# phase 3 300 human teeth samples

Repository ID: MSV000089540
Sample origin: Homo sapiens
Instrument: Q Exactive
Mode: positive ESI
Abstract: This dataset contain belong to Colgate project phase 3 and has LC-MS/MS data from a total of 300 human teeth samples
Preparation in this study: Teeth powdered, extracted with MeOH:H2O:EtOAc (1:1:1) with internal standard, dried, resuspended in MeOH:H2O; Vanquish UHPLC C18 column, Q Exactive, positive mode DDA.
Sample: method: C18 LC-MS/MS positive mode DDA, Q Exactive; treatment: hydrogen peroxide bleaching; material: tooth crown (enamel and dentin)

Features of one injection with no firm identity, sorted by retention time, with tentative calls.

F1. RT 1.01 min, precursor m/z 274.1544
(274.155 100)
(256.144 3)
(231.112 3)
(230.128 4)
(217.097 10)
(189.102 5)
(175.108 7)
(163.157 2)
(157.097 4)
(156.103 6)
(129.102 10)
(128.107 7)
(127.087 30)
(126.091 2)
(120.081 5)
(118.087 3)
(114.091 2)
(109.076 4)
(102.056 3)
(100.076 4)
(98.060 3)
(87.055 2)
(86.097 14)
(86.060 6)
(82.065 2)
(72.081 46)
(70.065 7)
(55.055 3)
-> Small ions: 157.097 C7H13N2O2+, 156.103 C8H14NO2+, 129.102 C6H13N2O+, 128.107 C7H14NO+, 127.087 C6H11N2O+, 120.081 C8H10N+, 118.087 C5H12NO2+, 109.076 C6H9N2+, 102.056 C4H8NO2+, 100.076 C5H10NO+, 98.060 C5H8NO+, 86.097 C5H12N+, 86.060 C4H8NO+, 82.065 C5H8N+, 72.081 C4H10N+, 70.065 C4H8N+, 55.055 C4H7+.

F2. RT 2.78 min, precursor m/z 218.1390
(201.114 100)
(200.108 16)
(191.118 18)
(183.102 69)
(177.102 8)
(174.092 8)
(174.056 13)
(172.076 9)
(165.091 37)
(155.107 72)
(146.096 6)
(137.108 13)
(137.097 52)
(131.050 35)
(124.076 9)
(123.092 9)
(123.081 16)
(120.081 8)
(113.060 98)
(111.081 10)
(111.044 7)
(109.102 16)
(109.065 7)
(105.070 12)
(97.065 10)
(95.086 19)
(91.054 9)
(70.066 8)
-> Ion C10H20NO4+, likely [M+NH4]+ of C10H16O4; structure open. (p = 0.96).
Annotated peaks: 91.054 C7H7+; 95.086 C7H11+; 97.065 C6H9O+; 105.070 C8H9+; 109.065 C7H9O+; 109.102 C8H13+; 111.044 C6H7O2+; 111.081 C7H11O+; 113.060 C6H9O2+; 123.081 C8H11O+ loss of C2H9NO3; 137.097 C9H13O+ loss of CH7NO3; 155.107 C9H15O2+ loss of CH5NO2; 165.091 C10H13O2+ loss of 2 H2O + NH3; 183.102 C10H15O3+ loss of H2O + NH3

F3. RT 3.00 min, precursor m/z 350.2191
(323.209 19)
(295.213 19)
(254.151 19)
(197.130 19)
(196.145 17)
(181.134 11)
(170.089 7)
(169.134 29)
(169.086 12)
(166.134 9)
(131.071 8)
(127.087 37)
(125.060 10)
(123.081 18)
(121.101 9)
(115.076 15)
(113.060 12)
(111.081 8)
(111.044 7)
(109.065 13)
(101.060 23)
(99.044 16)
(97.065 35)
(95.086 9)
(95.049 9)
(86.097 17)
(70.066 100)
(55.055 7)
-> Losses from the precursor: HCN to 323.209. Ranked ion formulas (unconfirmed): C17H28N5O3+ (95% of fragment height). If right, neutral C17H27N5O3, [M+H]+. If C17H28N5O3+: fragments: 323.209 C16H27N4O3+, 295.213 C15H27N4O2+, 254.151 C12H20N3O3+, 197.130 C10H17N2O2+, 196.145 C10H18N3O+, 181.134 C10H17N2O+, 169.134 C9H17N2O+, 169.086 C9H13O3+, 166.134 C9H16N3+, 131.071 C6H11O3+, 127.087 C6H11N2O+, 125.060 C7H9O2+, 123.081 C8H11O+, 121.101 C9H13+, 115.076 C6H11O2+, 113.060 C6H9O2+, 111.081 C7H11O+, 111.044 C6H7O2+, 109.065 C7H9O+, 101.060 C5H9O2+, 99.044 C5H7O2+, 97.065 C6H9O+, 95.086 C7H11+, 95.049 C6H7O+, 86.097 C5H12N+, 70.066 C4H8N+, 55.055 C4H7+.

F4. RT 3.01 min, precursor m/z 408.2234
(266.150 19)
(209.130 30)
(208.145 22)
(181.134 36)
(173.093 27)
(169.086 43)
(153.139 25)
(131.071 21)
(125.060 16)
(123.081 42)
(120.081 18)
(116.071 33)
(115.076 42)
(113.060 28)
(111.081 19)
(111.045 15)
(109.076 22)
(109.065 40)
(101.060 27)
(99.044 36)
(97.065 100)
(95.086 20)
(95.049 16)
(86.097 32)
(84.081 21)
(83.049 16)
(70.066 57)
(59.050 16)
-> Ion formula C18H34NO9+; adduct and structure open. A better scan would help confirm this. (p = 0.94).
Annotated peaks: 59.050 C3H7O+; 83.049 C5H7O+; 95.049 C6H7O+; 95.086 C7H11+; 97.065 C6H9O+; 99.044 C5H7O2+; 101.060 C5H9O2+; 109.065 C7H9O+; 111.045 C6H7O2+; 111.081 C7H11O+; 113.060 C6H9O2+; 115.076 C6H11O2+; 123.081 C8H11O+; 125.060 C7H9O2+; 131.071 C6H11O3+; 169.086 C9H13O3+; 208.145 C13H20O2+•

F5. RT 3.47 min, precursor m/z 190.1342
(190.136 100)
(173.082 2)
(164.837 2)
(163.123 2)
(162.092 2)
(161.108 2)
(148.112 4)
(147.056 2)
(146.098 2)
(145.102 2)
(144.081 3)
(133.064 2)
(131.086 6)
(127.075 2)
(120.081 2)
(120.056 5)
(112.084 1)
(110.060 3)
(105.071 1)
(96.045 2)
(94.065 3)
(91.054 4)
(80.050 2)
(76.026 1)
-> Ion formula probably C11H16N3+. (p = 0.71).
Candidates for C11H15N3 [M+H]+, with the chance of each: Cc1nc(N)nc2c1C1C(C2)C1(C)C, p=0.12; CC12CCC(c3cnnnc31)C2(C)C, p=0.06; none of these, p=0.82
Annotated peaks: 80.050 C5H6N+; 91.054 C7H7+ loss of C4H9N3; 94.065 C6H8N+ loss of C5H8N2; 105.071 C8H9+ loss of C3H7N3; 120.056 C6H6N3+ loss of C5H10; 120.081 C8H10N+ loss of C3H6N2; 131.086 C10H11+ loss of CH5N3; 133.064 C7H7N3+•; 144.081 C10H10N+ loss of CH6N2; 148.112 C10H14N+ loss of CH2N2; 161.108 C10H13N2+ loss of CH3N; 163.123 C10H15N2+ loss of HCN; 190.136 precursor

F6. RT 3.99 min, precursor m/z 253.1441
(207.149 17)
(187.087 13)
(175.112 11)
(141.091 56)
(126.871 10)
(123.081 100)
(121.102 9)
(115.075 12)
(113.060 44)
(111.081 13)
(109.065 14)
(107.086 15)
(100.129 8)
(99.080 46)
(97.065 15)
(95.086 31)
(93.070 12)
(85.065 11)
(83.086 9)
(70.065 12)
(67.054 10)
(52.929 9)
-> Losses from the precursor: C6H10O4 to 107.086. Small ions: 141.091 C8H13O2+, 123.081 C8H11O+, 121.102 C9H13+, 115.075 C6H11O2+, 113.060 C6H9O2+, 111.081 C7H11O+, 109.065 C7H9O+, 107.086 C8H11+, 97.065 C6H9O+, 95.086 C7H11+, 93.070 C7H9+, 85.065 C5H9O+, 83.086 C6H11+, 70.065 C4H8N+, 67.054 C5H7+.

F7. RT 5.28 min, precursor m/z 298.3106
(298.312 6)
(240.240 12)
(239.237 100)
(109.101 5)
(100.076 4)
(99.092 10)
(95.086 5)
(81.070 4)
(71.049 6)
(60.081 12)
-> Ion C19H40NO+, likely [M]+ of C19H40NO; structure open. (p = 0.72).
Candidates for C19H40NO [M]+, with the chance of each: CCCCCCCCCCCCC(=O)CCC[N+](C)(C)C (in silico), p=0.15; trimethyl(5-oxohexadecyl)azanium, CCCCCCCCCCCC(=O)CCCC[N+](C)(C)C, p=0.05; none of these, p=0.80
Annotated peaks: 60.081 C3H10N+; 71.049 C4H7O+; 81.070 C6H9+; 95.086 C7H11+; 109.101 C8H13+; 239.237 C16H31O+ loss of C3H9N; 298.312 precursor

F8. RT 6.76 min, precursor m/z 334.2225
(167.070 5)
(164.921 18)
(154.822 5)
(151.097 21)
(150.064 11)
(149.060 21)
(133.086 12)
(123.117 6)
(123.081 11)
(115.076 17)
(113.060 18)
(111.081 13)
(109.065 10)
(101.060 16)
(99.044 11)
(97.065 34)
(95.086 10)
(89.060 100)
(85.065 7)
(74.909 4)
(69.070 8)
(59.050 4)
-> Ion formula probably C16H32NO6+. The call may need more than this one scan. (p = 0.66).
Annotated peaks: 59.050 C3H7O+; 69.070 C5H9+; 85.065 C5H9O+; 89.060 C4H9O2+; 95.086 C7H11+; 97.065 C6H9O+; 99.044 C5H7O2+; 101.060 C5H9O2+; 109.065 C7H9O+; 111.081 C7H11O+; 113.060 C6H9O2+; 115.076 C6H11O2+; 123.081 C8H11O+; 123.117 C9H15+; 133.086 C6H13O3+; 149.060 C9H9O2+; 151.097 C6H15O4+; 167.070 C9H11O3+

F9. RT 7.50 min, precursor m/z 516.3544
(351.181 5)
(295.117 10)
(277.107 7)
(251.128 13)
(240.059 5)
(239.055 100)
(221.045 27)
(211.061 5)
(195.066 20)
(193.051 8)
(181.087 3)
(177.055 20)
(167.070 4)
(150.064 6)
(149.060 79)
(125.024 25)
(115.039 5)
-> Ion C27H50NO8+, likely [M+NH4]+ of C27H46O8; structure open. A better scan would help confirm this. (p = 0.76).
Annotated peaks: 115.039 C5H7O3+; 125.024 C6H5O3+; 149.060 C9H9O2+; 167.070 C9H11O3+; 177.055 C10H9O3+; 193.051 C10H9O4+; 195.066 C10H11O4+; 211.061 C10H11O5+; 221.045 C11H9O5+; 239.055 C11H11O6+; 251.128 C14H19O4+; 277.107 C15H17O5+

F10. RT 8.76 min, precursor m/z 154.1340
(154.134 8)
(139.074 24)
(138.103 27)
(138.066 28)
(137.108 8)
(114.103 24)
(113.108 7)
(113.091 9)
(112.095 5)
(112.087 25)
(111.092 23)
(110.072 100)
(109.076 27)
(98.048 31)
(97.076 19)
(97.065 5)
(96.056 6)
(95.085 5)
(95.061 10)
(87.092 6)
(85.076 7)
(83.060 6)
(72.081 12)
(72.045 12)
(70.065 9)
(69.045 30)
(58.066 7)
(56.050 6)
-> Ion C8H16N3+, likely [M+H]+ of C8H15N3; structure open. (p = 0.72).
Annotated peaks: 56.050 C3H6N+ loss of C5H10N2; 58.066 C3H8N+ loss of C5H8N2; 69.045 C3H5N2+ loss of C5H11N; 70.065 C4H8N+ loss of C4H8N2; 72.081 C4H10N+ loss of C4H6N2; 83.060 C4H7N2+ loss of C4H9N; 85.076 C4H9N2+ loss of C4H7N; 87.092 C4H11N2+ loss of C4H5N; 95.061 C5H7N2+ loss of C3H9N; 95.085 C7H11+ loss of CH5N3; 96.056 C4H6N3+ loss of C4H10; 97.076 C5H9N2+ loss of C3H7N; 109.076 C6H9N2+ loss of C2H7N; 110.072 C5H8N3+ loss of C3H8; 111.092 C6H11N2+ loss of C2H5N; 112.087 C5H10N3+ loss of C3H6; 113.108 C6H13N2+ loss of C2H3N; 114.103 C5H12N3+ loss of C3H4; 137.108 C8H13N2+ loss of NH3; 138.103 C7H12N3+ loss of CH4; 154.134 precursor

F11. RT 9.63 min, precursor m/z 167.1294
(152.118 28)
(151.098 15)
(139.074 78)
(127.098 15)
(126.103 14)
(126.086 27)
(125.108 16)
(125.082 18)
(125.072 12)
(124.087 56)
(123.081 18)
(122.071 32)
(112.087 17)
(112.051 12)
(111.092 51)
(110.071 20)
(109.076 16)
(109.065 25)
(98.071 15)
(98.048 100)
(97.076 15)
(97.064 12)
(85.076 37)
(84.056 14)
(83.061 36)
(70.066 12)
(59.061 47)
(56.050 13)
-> Ion formula C8H15N4+; adduct and structure open. (p = 0.91).
Annotated peaks: 56.050 C3H6N+; 59.061 C2H7N2+; 70.066 C4H8N+ loss of C4H7N3; 83.061 C4H7N2+ loss of C4H8N2; 84.056 C3H6N3+ loss of C5H9N; 85.076 C4H9N2+ loss of C4H6N2; 97.076 C5H9N2+ loss of C3H6N2; 98.071 C4H8N3+ loss of C4H7N; 109.076 C6H9N2+ loss of C2H6N2; 110.071 C5H8N3+ loss of C3H7N; 111.092 C6H11N2+ loss of C2H4N2; 112.087 C5H10N3+ loss of C3H5N; 122.071 C6H8N3+ loss of C2H7N; 124.087 C6H10N3+ loss of C2H5N; 125.082 C5H9N4+ loss of C3H6; 125.108 C7H13N2+ loss of CH2N2; 126.103 C6H12N3+ loss of C2H3N; 127.098 C5H11N4+ loss of C3H4; 151.098 C7H11N4+ loss of CH4
